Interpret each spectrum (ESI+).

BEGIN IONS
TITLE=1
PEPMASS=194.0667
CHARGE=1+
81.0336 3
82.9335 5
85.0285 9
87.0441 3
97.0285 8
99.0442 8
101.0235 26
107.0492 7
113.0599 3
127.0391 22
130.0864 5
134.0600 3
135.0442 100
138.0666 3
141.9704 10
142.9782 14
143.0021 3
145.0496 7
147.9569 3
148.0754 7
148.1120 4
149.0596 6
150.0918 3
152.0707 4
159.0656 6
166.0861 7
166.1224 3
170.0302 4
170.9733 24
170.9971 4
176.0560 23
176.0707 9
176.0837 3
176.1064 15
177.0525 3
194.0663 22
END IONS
Ion formula probably C6H12NO6+. A better scan would help confirm this. Retention time: 0.9 min.

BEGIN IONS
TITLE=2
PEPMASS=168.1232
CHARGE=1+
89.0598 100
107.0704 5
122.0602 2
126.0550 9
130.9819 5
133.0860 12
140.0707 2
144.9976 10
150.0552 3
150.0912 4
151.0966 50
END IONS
Likely Triethylene glycol, OCCOCCOCCO (C6H14O4, [M+NH4]+). Retention time: 1.0 min.
Ranked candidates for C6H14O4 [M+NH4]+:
  Triethylene glycol, OCCOCCOCCO, p=81%
  none of these, p=19%
Peak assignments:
  89.0598 C4H9O2+
  107.0704 C4H11O3+
  133.0860 C6H13O3+
  151.0966 C6H15O4+

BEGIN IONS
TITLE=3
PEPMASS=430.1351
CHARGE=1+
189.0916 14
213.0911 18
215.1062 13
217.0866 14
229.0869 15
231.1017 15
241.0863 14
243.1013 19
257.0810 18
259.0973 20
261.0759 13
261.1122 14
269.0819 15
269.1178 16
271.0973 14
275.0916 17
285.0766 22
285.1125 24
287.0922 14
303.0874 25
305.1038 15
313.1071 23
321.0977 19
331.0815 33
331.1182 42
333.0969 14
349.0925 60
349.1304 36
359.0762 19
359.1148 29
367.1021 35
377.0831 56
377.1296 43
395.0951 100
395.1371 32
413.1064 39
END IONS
Likely formula C18H20O11 ([M+NH4]+, ion C18H24NO11+). Retention time: 0.7 min.
Peak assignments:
  189.0916 C12H13O2+
  213.0911 C14H13O2+
  215.1062 C14H15O2+
  217.0866 C13H13O3+
  229.0869 C14H13O3+
  231.1017 C14H15O3+
  241.0863 C15H13O3+
  243.1013 C15H15O3+
  257.0810 C15H13O4+
  259.0973 C15H15O4+
  261.0759 C14H13O5+
  261.1122 C15H17O4+
  269.0819 C16H13O4+
  269.1178 C17H17O3+
  271.0973 C16H15O4+
  275.0916 C15H15O5+
  285.0766 C16H13O5+
  285.1125 C17H17O4+
  287.0922 C16H15O5+
  303.0874 C16H15O6+
  321.0977 C16H17O7+
  331.0815 C17H15O7+
  333.0969 C17H17O7+
  349.0925 C17H17O8+
  359.0762 C18H15O8+
  367.1021 C17H19O9+

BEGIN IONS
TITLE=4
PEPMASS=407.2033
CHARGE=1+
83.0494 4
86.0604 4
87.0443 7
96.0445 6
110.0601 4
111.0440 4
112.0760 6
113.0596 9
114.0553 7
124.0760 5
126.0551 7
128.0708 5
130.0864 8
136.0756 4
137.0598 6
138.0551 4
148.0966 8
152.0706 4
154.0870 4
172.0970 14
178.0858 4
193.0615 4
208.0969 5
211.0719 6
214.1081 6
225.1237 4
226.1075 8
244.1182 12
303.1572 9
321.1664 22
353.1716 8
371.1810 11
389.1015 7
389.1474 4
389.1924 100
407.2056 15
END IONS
Mass differences fit H2O to 389.1924. Candidate ion formulas, none certain: C17H31N2O9+ (91% of fragment height). The first would be C17H30N2O9 as [M+H]+. If C17H31N2O9+: main product ions: 389.1924 C17H29N2O8+, 371.1810 C17H27N2O7+, 353.1716 C17H25N2O6+, 321.1664 C13H25N2O7+, 244.1182 C11H18NO5+, 226.1075 C11H16NO4+, 225.1237 C11H17N2O3+, 214.1081 C10H16NO4+, 211.0719 C9H11N2O4+, 208.0969 C11H14NO3+, 193.0615 C9H9N2O3+, 172.0970 C8H14NO3+, 152.0706 C8H10NO2+, 148.0966 C6H14NO3+, 138.0551 C7H8NO2+, 137.0598 C8H9O2+, 130.0864 C6H12NO2+, 128.0708 C6H10NO2+, 126.0551 C6H8NO2+, 124.0760 C7H10NO+, 114.0553 C5H8NO2+, 113.0596 C6H9O2+, 112.0760 C6H10NO+, 110.0601 C6H8NO+, 96.0445 C5H6NO+, 87.0443 C4H7O2+, 83.0494 C5H7O+. Retention time: 0.9 min.

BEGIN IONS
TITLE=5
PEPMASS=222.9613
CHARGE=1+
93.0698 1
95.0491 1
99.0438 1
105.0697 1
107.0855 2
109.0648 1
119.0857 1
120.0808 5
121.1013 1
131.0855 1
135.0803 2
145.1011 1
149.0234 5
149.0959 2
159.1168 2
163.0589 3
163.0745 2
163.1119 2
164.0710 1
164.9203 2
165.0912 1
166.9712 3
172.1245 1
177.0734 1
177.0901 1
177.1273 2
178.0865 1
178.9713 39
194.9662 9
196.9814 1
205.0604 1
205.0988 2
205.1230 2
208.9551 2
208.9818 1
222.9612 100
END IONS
Mass differences fit CO to 194.9662, CO2 to 178.9713. Retention time: 0.8 min.

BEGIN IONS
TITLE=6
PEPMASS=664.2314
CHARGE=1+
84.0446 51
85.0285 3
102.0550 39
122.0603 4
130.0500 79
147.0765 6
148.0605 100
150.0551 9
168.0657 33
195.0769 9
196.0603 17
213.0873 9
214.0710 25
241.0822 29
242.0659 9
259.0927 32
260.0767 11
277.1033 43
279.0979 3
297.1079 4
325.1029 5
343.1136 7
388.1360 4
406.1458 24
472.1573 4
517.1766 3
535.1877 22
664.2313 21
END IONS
[M+H]+ of C25H37N5O16; a weak lead is NC(CCC(=O)NC(CCC(=O)NC(CCC(=O)O)C(=O)NC(CCC(=O)NC(CCC(=O)O)C(=O)O)C(=O)O)C(=O)O)C(=O)O or something close to it. Likely class: Carboxylic acids and derivatives. Retention time: 0.9 min.
Ranked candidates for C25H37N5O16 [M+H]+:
  gamma-Glu-gamma-Glu-gamma-Glu-gamma-Glu-Glu, NC(CCC(=O)NC(CCC(=O)NC(CCC(=O)NC(CCC(=O)NC(CCC(=O)O)C(=O)O)C(=O)O)C(=O)O)C(=O)O)C(=O)O, p=23%
  NC(CCC(=O)NC(CCC(=O)O)C(=O)NC(CCC(=O)NC(CCC(=O)NC(CCC(=O)O)C(=O)O)C(=O)O)C(=O)O)C(=O)O, p=6%
  NC(CCC(=O)NC(CCC(=O)NC(CCC(=O)O)C(=O)NC(CCC(=O)NC(CCC(=O)O)C(=O)O)C(=O)O)C(=O)O)C(=O)O, p=4%
  NC(CCC(=O)NC(CCC(=O)NC(CCC(=O)O)C(=O)NC(CCC(=O)O)C(=O)NC(CCC(=O)O)C(=O)O)C(=O)O)C(=O)O, p=4%
  none of these, p=63%
Peak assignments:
  84.0446 C4H6NO+
  102.0550 C4H8NO2+
  122.0603 C7H8NO+
  130.0500 C5H8NO3+
  147.0765 C5H11N2O3+
  148.0605 C5H10NO4+
  150.0551 C8H8NO2+
  168.0657 C8H10NO3+
  195.0769 C9H11N2O3+
  196.0603 C9H10NO4+
  213.0873 C9H13N2O4+
  214.0710 C9H12NO5+
  241.0822 C10H13N2O5+
  242.0659 C10H12NO6+
  259.0927 C10H15N2O6+
  260.0767 C10H14NO7+
  277.1033 C10H17N2O7+
  297.1079 C13H17N2O6+
  325.1029 C14H17N2O7+
  343.1136 C14H19N2O8+
  388.1360 C15H22N3O9+
  406.1458 C15H24N3O10+
  535.1877 C20H31N4O13+
  664.2313 C25H38N5O16+ (precursor)

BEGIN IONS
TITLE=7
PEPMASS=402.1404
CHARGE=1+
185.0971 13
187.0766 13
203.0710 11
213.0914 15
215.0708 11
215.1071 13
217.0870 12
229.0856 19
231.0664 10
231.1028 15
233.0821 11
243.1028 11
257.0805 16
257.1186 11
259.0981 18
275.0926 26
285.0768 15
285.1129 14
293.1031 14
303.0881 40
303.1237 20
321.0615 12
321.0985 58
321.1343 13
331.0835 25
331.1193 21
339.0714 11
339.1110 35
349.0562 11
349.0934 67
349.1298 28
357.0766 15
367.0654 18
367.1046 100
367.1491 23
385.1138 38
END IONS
Likely formula C17H20O10 ([M+NH4]+, ion C17H24NO10+). Retention time: 0.7 min.

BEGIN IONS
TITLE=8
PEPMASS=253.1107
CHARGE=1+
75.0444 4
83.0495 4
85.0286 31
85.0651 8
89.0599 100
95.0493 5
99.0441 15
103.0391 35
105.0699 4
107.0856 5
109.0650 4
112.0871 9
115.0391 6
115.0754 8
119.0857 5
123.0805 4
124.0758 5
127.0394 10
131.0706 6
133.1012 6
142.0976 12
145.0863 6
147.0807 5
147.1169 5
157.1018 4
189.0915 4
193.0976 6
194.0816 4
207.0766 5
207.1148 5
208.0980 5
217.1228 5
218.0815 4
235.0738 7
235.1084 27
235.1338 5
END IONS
Low-mass fragments fit 147.1169 C11H15+, 145.0863 C7H13O3+, 142.0976 C6H12N3O+, 133.1012 C10H13+, 131.0706 C6H11O3+, 115.0754 C6H11O2+, 112.0871 C5H10N3+, 107.0856 C8H11+, 103.0391 C4H7O3+, 89.0599 C4H9O2+, 85.0651 C5H9O+. Often a marker: 89.0599 (polyethylene glycol unit); isomers are possible. Candidate ion formulas, none certain: C10H21O5S+ (66% of fragment height). Retention time: 0.9 min.

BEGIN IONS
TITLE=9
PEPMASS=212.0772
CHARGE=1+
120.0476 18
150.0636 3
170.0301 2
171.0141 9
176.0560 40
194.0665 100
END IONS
Ion formula probably C6H14NO7+. Another ion of the same compound would help confirm this. Retention time: 0.9 min.
Peak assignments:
  176.0560 C6H10NO5+
  194.0665 C6H12NO6+

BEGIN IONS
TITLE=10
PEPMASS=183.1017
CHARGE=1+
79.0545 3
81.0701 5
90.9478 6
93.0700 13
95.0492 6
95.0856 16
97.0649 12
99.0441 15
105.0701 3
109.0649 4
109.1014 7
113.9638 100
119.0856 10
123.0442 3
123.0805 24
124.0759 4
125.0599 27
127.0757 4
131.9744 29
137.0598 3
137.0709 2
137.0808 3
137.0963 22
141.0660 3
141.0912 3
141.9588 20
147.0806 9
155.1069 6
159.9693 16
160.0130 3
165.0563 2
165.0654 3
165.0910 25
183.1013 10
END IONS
Likely formula C10H14O3 ([M+H]+, ion C10H15O3+). Retention time: 0.9 min.

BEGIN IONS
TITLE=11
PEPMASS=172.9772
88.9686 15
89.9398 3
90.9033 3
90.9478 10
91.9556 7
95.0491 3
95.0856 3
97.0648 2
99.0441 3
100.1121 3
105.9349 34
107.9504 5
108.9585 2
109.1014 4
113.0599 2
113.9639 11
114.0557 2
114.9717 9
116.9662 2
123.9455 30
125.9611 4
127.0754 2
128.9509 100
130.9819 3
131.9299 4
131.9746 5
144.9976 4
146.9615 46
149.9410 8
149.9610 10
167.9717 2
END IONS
Reads as inorganic or metal-containing ion. Retention time: 0.9 min.

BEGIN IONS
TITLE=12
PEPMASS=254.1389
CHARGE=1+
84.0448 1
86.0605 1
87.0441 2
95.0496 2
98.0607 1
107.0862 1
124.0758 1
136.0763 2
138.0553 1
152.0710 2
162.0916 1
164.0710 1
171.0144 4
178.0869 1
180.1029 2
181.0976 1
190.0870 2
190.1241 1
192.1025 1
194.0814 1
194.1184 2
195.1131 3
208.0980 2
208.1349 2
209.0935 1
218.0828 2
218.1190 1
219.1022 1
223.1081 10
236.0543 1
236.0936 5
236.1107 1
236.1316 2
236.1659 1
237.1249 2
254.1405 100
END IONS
Mass differences fit H2O + NH3 to 219.1022, 2 H2O to 218.1190, C2H6O to 208.0980, C2H4O2 to 194.1184. Low-mass fragments fit 152.0710 C8H10NO2+, 138.0553 C7H8NO2+, 136.0763 C8H10NO+, 124.0758 C7H10NO+, 95.0496 C6H7O+, 87.0441 C4H7O2+, 86.0605 C4H8NO+, 84.0448 C4H6NO+. Often a marker: 136.0763 (tyrosine immonium); isomers are possible. Retention time: 1.0 min.

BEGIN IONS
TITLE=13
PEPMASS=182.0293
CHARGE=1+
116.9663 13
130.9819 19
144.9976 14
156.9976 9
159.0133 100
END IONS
Reads as inorganic or metal-containing ion. A better scan would help confirm this. Retention time: 0.8 min.

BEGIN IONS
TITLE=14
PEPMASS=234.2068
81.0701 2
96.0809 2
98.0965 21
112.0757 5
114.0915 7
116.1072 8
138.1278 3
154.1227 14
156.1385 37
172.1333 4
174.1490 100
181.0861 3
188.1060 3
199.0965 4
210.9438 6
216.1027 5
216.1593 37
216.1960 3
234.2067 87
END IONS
Likely formula C12H27NO3 ([M+H]+, ion C12H28NO3+). Retention time: 0.7 min.
Peak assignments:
  98.0965 C6H12N+
  112.0757 C6H10NO+
  114.0915 C6H12NO+
  116.1072 C6H14NO+
  154.1227 C9H16NO+
  156.1385 C9H18NO+
  172.1333 C9H18NO2+
  174.1490 C9H20NO2+
  234.2067 C12H28NO3+ (precursor)

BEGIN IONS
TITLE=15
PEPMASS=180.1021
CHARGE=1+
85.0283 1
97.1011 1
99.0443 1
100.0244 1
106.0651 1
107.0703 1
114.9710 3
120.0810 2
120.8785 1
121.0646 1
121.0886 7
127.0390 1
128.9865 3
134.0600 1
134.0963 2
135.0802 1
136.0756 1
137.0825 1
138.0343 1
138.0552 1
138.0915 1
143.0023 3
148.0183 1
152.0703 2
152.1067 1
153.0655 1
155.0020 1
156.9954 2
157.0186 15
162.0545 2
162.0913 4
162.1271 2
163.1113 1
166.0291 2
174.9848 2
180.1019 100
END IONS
Likely formula C10H13NO2 ([M+H]+, ion C10H14NO2+). Retention time: 0.8 min.

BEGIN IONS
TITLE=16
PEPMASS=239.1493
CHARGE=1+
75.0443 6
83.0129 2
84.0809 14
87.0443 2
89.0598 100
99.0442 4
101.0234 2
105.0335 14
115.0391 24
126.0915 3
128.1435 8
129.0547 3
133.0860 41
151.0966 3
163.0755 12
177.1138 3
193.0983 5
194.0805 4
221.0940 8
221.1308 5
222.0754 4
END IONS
Low-mass fragments fit 133.0860 C6H13O3+, 128.1435 C8H18N+, 89.0598 C4H9O2+, 84.0809 C5H10N+, 75.0443 C3H7O2+. Often a marker: 133.0860 (polyethylene glycol unit), 89.0598 (polyethylene glycol unit); isomers are possible. Retention time: 0.7 min.

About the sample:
Source given for the study: environmental samples
MS platform: Q Exactive
Preparation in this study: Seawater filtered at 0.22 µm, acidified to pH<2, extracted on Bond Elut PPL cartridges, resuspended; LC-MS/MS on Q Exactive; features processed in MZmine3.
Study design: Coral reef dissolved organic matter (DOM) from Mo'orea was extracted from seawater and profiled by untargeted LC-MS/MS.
Material: seawater DOM (PPL extract)
Setting: coral reef, Mo'orea
Method: Q Exactive LC-MS/MS, PPL extract
Project: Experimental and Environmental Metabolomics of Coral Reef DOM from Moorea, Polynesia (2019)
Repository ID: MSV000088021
